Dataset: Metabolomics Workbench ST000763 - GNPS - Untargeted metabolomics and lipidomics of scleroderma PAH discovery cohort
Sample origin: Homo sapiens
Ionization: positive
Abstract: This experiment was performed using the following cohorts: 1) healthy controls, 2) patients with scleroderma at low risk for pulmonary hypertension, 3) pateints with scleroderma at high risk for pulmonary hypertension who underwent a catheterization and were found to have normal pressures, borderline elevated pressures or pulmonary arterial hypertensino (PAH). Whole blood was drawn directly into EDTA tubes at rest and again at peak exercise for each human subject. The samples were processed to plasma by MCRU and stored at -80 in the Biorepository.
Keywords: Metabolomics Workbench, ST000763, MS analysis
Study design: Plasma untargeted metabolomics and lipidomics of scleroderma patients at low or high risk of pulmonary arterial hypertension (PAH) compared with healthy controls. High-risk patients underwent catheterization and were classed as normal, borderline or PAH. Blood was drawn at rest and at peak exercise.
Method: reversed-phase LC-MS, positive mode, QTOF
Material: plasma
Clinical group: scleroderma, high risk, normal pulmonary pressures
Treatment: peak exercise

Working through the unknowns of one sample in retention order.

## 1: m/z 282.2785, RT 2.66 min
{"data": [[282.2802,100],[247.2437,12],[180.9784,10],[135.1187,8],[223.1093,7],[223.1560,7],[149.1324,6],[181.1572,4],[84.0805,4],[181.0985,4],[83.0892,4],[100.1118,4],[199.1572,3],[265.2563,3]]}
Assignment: Ion formula probably C18H36NO+.

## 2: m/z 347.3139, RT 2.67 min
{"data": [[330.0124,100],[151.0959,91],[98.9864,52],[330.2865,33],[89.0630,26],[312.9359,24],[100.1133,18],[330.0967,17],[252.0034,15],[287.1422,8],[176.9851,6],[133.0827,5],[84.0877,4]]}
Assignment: The ion is C20H43O4+. This scan alone may not settle the call.

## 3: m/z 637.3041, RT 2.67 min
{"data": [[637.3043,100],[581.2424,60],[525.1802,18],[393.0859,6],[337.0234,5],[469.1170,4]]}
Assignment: Ion formula probably C33H51O8P2+. Another ion of the same compound would help confirm this. (p = 0.76).
Assigned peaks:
393.0859 C15H23O8P2+
469.1170 C21H27O8P2+
525.1802 C25H35O8P2+
581.2424 C29H43O8P2+
637.3043 precursor

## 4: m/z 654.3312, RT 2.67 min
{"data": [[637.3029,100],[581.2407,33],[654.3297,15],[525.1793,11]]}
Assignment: Tentatively CC(C)(C)c1ccc(OP2(=O)OCC3(CO2)COP(=O)(Oc2ccc(C(C)(C)C)cc2C(C)(C)C)OC3)c(C(C)(C)C)c1 (C33H50O8P2, [M+NH4]+). (p = 0.63).
Structure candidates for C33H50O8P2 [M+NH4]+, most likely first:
CC(C)(C)c1ccc(OP2(=O)OCC3(CO2)COP(=O)(Oc2ccc(C(C)(C)C)cc2C(C)(C)C)OC3)c(C(C)(C)C)c1 0.63
not listed 0.37
Assigned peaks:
525.1793 C25H35O8P2+
581.2407 C29H43O8P2+
637.3029 C33H51O8P2+
654.3297 precursor

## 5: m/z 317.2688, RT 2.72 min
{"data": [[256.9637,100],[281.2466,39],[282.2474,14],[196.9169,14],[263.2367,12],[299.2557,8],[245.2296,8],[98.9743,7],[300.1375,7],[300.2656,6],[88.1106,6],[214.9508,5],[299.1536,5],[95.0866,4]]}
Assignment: Ion formula probably C18H37O4+.

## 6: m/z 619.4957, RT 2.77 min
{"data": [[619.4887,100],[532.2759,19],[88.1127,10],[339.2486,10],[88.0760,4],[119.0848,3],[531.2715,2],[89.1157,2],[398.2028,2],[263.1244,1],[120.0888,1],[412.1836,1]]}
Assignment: By mass alone: 119.0848 C9H11+, 88.1127 C5H14N+, 88.0760 C4H10NO+.

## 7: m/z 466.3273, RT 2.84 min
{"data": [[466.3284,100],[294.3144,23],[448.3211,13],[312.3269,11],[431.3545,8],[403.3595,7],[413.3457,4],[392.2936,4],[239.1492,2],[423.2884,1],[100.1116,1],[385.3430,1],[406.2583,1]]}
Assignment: Likely formula C23H48NO6P ([M+H]+, ion C23H49NO6P+). This scan alone may not settle the call. (p = 0.77).
Structure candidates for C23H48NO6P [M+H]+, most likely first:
CCCCCCCCC=CCCCCCCCCNCCOP(=O)(O)OCC(O)CO (in silico) 0.09
CCCCCCCCC=CCCCCCCCCC(CN)OP(=O)(O)OCC(O)CO 0.05
not listed 0.86
Assigned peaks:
100.1116 C6H14N+
294.3144 C20H40N+
312.3269 C20H42NO+
392.2936 C20H43NO4P+
423.2884 C21H44O6P+
466.3284 precursor

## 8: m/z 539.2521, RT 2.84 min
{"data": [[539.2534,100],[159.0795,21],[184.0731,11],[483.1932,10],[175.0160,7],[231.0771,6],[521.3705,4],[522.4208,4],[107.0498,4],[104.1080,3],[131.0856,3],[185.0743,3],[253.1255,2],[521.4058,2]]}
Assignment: By mass alone: 131.0856 C10H11+, 107.0498 C7H7O+.

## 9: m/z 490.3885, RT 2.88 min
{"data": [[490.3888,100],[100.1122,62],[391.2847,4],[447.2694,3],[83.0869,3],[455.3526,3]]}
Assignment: Ion formula probably C30H52NO4+. This scan alone may not settle the call. (p = 0.87).
Assigned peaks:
100.1122 C6H14N+
391.2847 C24H39O4+
455.3526 C30H47O3+
490.3888 precursor

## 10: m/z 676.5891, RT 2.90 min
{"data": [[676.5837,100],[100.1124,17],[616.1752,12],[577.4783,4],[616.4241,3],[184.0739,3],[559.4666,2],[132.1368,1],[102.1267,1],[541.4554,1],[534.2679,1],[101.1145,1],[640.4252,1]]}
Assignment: By mass alone: 102.1267 C6H16N+, 100.1124 C6H14N+.

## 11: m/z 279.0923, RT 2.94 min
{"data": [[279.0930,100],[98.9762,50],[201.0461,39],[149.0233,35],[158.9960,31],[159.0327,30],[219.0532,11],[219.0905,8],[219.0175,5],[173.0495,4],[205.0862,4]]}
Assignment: The ion is C18H16OP+. Some main peaks are unassigned, so the spectrum may be mixed.

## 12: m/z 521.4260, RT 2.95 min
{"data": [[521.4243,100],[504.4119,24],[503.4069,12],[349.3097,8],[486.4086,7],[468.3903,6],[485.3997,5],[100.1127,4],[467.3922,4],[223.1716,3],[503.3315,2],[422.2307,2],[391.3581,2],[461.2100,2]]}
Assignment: Neutral losses: 3 H2O to 467.3922. By mass alone: 100.1127 C6H14N+.

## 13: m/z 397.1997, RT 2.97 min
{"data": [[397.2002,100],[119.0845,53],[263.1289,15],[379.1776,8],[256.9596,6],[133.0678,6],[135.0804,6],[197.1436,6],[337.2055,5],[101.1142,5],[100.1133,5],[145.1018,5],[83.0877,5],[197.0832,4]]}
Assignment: The ion is C24H29O5+. This scan alone may not settle the call. (p = 0.96).
Assigned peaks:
119.0845 C9H11+
135.0804 C9H11O+
145.1018 C11H13+
263.1289 C15H19O4+
397.2002 precursor

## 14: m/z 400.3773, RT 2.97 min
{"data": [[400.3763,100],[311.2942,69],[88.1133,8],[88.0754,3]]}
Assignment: Ion formula probably C24H50NO3+. (p = 0.72).
Structure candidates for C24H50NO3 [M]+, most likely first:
2-hydroxyethyl-dimethyl-(2-octadecanoyloxyethyl)azanium, CCCCCCCCCCCCCCCCCC(=O)OCC[N+](C)(C)CCO 0.14
not listed 0.86
Assigned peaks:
88.0754 C4H10NO+
311.2942 C20H39O2+
400.3763 precursor

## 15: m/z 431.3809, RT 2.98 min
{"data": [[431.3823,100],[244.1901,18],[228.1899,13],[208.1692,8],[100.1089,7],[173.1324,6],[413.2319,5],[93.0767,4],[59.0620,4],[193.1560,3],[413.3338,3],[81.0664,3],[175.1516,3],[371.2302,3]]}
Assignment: By mass alone: 173.1324 C13H17+.

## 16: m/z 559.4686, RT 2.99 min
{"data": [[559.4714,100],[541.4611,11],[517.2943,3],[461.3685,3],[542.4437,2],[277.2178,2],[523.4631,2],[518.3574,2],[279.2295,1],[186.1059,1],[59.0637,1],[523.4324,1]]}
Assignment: Neutral losses: NH3 to 542.4437. Formula candidates: C31H64ClN4O2+ (score 0.20, explains 45%).

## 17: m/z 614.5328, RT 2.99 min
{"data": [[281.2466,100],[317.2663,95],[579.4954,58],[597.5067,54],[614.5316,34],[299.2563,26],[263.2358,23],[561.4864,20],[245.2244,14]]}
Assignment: Likely formula C36H68O6 ([M+NH4]+, ion C36H72NO6+). (p = 0.89).
Assigned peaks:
245.2244 C18H29+
263.2358 C18H31O+
281.2466 C18H33O2+
299.2563 C18H35O3+
317.2663 C18H37O4+
561.4864 C36H65O4+
579.4954 C36H67O5+
597.5067 C36H69O6+
614.5316 precursor

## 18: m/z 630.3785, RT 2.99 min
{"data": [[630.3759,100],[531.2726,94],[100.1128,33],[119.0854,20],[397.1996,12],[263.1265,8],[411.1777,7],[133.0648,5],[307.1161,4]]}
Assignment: By mass alone: 119.0854 C9H11+, 100.1128 C6H14N+. Formula candidates: C39H52NO6+ (score 0.22, explains 93%); C32H57NO9P+ (score 0.12, explains 97%).

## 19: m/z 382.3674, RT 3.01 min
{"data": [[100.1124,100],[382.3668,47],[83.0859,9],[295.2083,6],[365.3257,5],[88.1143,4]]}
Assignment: Ion formula probably C24H48NO2+. This scan alone may not settle the call. (p = 0.73).
Assigned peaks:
83.0859 C6H11+
100.1124 C6H14N+
382.3668 precursor

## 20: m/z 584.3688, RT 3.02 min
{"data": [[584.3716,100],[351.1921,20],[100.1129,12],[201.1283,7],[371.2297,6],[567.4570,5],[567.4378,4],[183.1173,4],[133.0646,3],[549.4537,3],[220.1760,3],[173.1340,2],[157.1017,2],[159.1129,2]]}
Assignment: By mass alone: 157.1017 C12H13+, 100.1129 C6H14N+.

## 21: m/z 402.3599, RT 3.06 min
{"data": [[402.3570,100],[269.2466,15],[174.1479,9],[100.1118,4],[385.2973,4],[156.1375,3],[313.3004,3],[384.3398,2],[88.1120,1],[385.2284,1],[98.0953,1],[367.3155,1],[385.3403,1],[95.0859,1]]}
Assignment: Ion formula probably C23H48NO4+. This scan alone may not settle the call. (p = 0.71).
Assigned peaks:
88.1120 C5H14N+
95.0859 C7H11+
98.0953 C6H12N+
100.1118 C6H14N+
156.1375 C9H18NO+
174.1479 C9H20NO2+
269.2466 C17H33O2+
402.3570 precursor

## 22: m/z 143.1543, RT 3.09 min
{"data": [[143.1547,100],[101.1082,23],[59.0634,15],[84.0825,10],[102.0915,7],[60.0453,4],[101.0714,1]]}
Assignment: Likely formula C8H18N2 ([M+H]+, ion C8H19N2+).

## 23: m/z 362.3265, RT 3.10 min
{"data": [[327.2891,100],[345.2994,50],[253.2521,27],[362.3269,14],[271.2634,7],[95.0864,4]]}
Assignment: Probably MG 17:0, C20H40O4, as [M+NH4]+. (p = 0.83).
Assigned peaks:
95.0864 C7H11+
253.2521 C17H33O+
271.2634 C17H35O2+
327.2891 C20H39O3+
345.2994 C20H41O4+
362.3269 precursor

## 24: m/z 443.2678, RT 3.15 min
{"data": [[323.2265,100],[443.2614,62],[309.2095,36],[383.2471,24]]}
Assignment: Neutral losses: C2H4O2 to 383.2471. Formula candidates: C21H39N4O4S+ (score 0.14, explains 100%).

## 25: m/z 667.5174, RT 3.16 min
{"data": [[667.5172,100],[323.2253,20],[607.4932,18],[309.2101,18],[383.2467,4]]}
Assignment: Neutral losses: C2H4O2 to 607.4932. Formula candidates: C36H77O6P2+ (score 0.17, explains 95%).

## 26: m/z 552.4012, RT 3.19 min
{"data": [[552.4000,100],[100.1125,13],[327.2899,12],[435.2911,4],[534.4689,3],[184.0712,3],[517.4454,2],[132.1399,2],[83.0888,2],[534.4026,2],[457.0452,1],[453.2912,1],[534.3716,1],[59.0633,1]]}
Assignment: Tentatively the lipid LPC 20:0 or its isomer PC O-20:0 (C28H58NO7P, [M+H]+). This scan alone may not settle the call. (p = 0.51).
Assigned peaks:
100.1125 C6H14N+
327.2899 C20H39O3+
552.4000 precursor

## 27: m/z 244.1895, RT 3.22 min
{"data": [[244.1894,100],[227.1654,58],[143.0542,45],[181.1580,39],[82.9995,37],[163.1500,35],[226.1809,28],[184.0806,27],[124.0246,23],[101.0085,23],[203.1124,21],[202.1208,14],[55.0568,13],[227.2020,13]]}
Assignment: Ion formula probably C13H26NO3+. This scan alone may not settle the call.

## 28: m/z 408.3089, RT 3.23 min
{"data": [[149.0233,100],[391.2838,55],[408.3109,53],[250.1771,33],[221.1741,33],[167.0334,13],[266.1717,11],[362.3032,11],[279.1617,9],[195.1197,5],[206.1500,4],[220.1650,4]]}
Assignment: Likely formula C24H38O4 ([M+NH4]+, ion C24H42NO4+). (p = 0.85).
Structure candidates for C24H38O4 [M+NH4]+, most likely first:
Bis(2-ethylhexyl) terephthalate, CCCCC(CC)COC(=O)c1ccc(C(=O)OCC(CC)CCCC)cc1 0.30
bis(2-ethylhexyl) benzene-1,3-dicarboxylate, CCCCC(CC)COC(=O)c1cccc(C(=O)OCC(CC)CCCC)c1 0.09
dioctyl benzene-1,4-dicarboxylate, CCCCCCCCOC(=O)c1ccc(C(=O)OCCCCCCCC)cc1 0.06
bis(6-methylheptyl) benzene-1,3-dicarboxylate, CC(C)CCCCCOC(=O)c1cccc(C(=O)OCCCCCC(C)C)c1 0.04
dioctyl benzene-1,3-dicarboxylate, CCCCCCCCOC(=O)c1cccc(C(=O)OCCCCCCCC)c1 0.04
not listed 0.47
Assigned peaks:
149.0233 C8H5O3+
167.0334 C8H7O4+
221.1741 C11H25O4+
362.3032 C23H40NO2+
391.2838 C24H39O4+
408.3109 precursor

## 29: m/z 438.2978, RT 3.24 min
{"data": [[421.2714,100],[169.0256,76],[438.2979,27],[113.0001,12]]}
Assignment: Neutral losses: NH3 to 421.2714. Formula candidates: C21H45NO6P+ (score 0.82, explains 92%). If C21H45NO6P+: fragment formulas: 421.2714 C21H42O6P+, 169.0256 C4H10O5P+, 113.0001 CH6O4P+.
